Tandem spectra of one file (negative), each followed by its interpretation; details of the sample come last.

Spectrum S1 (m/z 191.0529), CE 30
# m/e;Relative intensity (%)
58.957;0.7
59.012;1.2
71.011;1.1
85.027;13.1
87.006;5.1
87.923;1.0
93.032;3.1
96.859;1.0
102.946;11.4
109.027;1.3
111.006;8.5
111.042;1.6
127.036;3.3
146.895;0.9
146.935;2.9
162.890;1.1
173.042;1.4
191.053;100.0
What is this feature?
Precursor loses H2O to 173.042, CH2O2 + H2O to 127.036. Formula: undetermined. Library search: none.

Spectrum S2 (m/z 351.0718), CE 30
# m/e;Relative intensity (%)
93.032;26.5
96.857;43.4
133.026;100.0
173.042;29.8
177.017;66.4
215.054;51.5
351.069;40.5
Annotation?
Best ion formula, uncertain: C16H15O9-. A better scan would help confirm this. Much of the strong signal is not assigned to this ion.

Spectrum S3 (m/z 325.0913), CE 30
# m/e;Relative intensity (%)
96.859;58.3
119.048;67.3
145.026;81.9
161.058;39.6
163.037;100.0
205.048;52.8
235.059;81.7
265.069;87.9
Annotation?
Best ion formula, uncertain: C15H17O8-. A better scan would help confirm this. Much of the strong signal is not assigned to this ion.

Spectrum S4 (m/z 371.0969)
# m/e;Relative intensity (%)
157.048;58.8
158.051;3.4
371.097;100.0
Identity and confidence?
Best ion formula, uncertain: C16H19O10-. A better scan would help confirm this.

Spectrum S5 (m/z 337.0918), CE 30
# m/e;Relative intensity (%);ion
96.857;6.6;
96.864;4.8;
191.053;100.0;C7H11O6-
337.091;4.7;C16H17O8- (precursor)
Annotation?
[M-H]- of C16H18O8; a weak lead is O=C(C=Cc1ccc(O)cc1)OC1CC(O)(C(=O)O)CC(O)C1O or something close to it.
Candidates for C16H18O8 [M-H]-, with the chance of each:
  O=C(C=Cc1ccc(O)cc1)OC1CC(O)(C(=O)O)CC(O)C1O (0.21)
  O=C(C=Cc1ccc(O)cc1)OC1(C(=O)O)CC(O)C(O)C(O)C1 (0.10)
  O=C(C=Cc1ccc(O)cc1)OC(=O)C1(O)CC(O)C(O)C(O)C1 (0.09)
  4-P-Coumaroylquinic acid, O=C(C=Cc1ccc(O)cc1)OC1C(O)CC(O)(C(=O)O)CC1O (0.08)
  not listed (0.52)

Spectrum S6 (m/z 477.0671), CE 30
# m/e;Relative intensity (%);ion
96.860;76.8;
125.021;38.1;
151.000;32.3;
161.057;25.0;
163.037;51.0;C9H7O3-
169.011;100.0;C7H5O5-
205.047;34.1;C11H9O4-
265.070;38.6;C13H13O6-
301.033;63.2;C15H9O7-
What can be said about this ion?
[M-H]- of C21H18O13; a weak lead is Quercetin-3-O-glucuronide, O=C(O)C1OC(Oc2c(-c3ccc(O)c(O)c3)oc3cc(O)cc(O)c3c2=O)C(O)C(O)C1O or something close to it.
Candidates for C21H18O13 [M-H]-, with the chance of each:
  Quercetin-3-O-glucuronide, O=C(O)C1OC(Oc2c(-c3ccc(O)c(O)c3)oc3cc(O)cc(O)c3c2=O)C(O)C(O)C1O (0.30)
  quercetin-3'-glucuronide, O=C(O)C1OC(Oc2cc(-c3oc4cc(O)cc(O)c4c(=O)c3O)ccc2O)C(O)C(O)C1O (0.05)
  Quercetin 7-glucuronide, O=C(O)C1OC(Oc2cc(O)c3c(=O)c(O)c(-c4ccc(O)c(O)c4)oc3c2)C(O)C(O)C1O (0.03)
  not listed (0.62)

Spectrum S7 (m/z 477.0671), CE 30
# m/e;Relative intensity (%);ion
96.860;49.7;
151.000;13.2;
301.033;100.0;C15H9O7-
477.064;19.1;C21H17O13- (precursor)
Annotation?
[M-H]- of C21H18O13; a weak lead is Quercetin-3-O-glucuronide, O=C(O)C1OC(Oc2c(-c3ccc(O)c(O)c3)oc3cc(O)cc(O)c3c2=O)C(O)C(O)C1O or something close to it. A better scan would help confirm this.
Candidates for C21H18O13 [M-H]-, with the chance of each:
  Quercetin-3-O-glucuronide, O=C(O)C1OC(Oc2c(-c3ccc(O)c(O)c3)oc3cc(O)cc(O)c3c2=O)C(O)C(O)C1O (0.22)
  quercetin-3'-glucuronide, O=C(O)C1OC(Oc2cc(-c3oc4cc(O)cc(O)c4c(=O)c3O)ccc2O)C(O)C(O)C1O (0.04)
  not listed (0.74)

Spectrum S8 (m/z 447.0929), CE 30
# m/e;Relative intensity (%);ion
96.858;33.5;
300.025;85.6;C15H8O7-•
301.033;84.7;C15H9O7-
447.090;100.0;C21H19O11- (precursor)
Best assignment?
[M-H]- of C21H20O11; a weak lead is quercitrin, CC1OC(Oc2c(-c3ccc(O)c(O)c3)oc3cc(O)cc(O)c3c2=O)C(O)C(O)C1O or something close to it.
Candidates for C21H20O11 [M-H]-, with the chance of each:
  quercitrin, CC1OC(Oc2c(-c3ccc(O)c(O)c3)oc3cc(O)cc(O)c3c2=O)C(O)C(O)C1O (0.25)
  Quercetin-7-O-rhamnoside, CC1OC(Oc2cc(O)c3c(=O)c(O)c(-c4ccc(O)c(O)c4)oc3c2)C(O)C(O)C1O (0.06)
  CC1C(Oc2c(-c3ccc(O)c(O)c3)oc3c(O)cc(O)cc3c2=O)OC(O)C(O)C1O (0.03)
  CC1OC(Oc2c(-c3ccc(O)c(O)c3O)oc3cc(O)ccc3c2=O)C(O)C(O)C1O (0.03)
  not listed (0.63)
